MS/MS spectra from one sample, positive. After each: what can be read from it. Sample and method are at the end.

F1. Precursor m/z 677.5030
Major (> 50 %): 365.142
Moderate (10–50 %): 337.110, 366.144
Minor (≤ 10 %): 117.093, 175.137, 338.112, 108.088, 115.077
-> Best ion formula, uncertain: C37H70N2NaO7+. A better scan would help confirm this. Elutes at 541 s.

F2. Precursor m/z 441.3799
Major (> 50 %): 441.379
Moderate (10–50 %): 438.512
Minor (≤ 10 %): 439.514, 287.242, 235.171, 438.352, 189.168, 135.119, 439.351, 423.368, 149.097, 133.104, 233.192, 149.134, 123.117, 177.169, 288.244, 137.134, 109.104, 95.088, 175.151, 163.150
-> Neutral losses: H2O to 423.368. Small ions: 163.150 C12H19+, 149.134 C11H17+, 137.134 C10H17+, 135.119 C10H15+, 95.088 C7H11+. Formula: undetermined. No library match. Elutes at 536 s.

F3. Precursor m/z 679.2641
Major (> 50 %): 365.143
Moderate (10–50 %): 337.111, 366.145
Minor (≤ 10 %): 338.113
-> Formula candidates: C33H43O15+ 0.24. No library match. Elutes at 528 s.

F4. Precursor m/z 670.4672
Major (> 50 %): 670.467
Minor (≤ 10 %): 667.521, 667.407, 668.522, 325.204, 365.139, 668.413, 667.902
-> Best ion formula, uncertain: C38H65NNaO7+. This ion alone may not settle the call. Elutes at 524 s.

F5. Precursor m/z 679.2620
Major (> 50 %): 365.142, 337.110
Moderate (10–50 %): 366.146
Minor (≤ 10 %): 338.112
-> Formula candidates: C33H43O15+ 0.29. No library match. Elutes at 530 s.

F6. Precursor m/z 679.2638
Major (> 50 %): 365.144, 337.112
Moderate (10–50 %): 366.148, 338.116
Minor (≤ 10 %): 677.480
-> Formula candidates: C33H43O15+ 0.32. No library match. Elutes at 490 s.

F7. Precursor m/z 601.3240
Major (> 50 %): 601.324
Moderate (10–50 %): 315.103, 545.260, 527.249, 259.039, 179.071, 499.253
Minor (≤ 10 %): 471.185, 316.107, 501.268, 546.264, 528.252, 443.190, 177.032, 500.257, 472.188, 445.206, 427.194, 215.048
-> Neutral losses: C4H8 to 545.260. Formula candidates: C30H49O12+ 0.33. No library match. Elutes at 493 s.

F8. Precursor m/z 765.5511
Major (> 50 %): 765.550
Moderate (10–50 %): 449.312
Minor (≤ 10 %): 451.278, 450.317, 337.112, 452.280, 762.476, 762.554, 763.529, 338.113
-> Best ion formula, uncertain: C42H79NaO8P+. This ion alone may not settle the call. Elutes at 477 s.

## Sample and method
Organism: Homo sapiens
Mass spectrometer: maXis
Preparation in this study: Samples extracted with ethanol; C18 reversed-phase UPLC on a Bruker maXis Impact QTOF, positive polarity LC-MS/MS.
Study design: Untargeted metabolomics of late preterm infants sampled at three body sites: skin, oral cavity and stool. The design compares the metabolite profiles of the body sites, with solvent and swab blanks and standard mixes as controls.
Run details: method: C18 RP-UPLC maXis Impact positive mode; material: skin swab; clinical group: healthy late preterm infant
Repository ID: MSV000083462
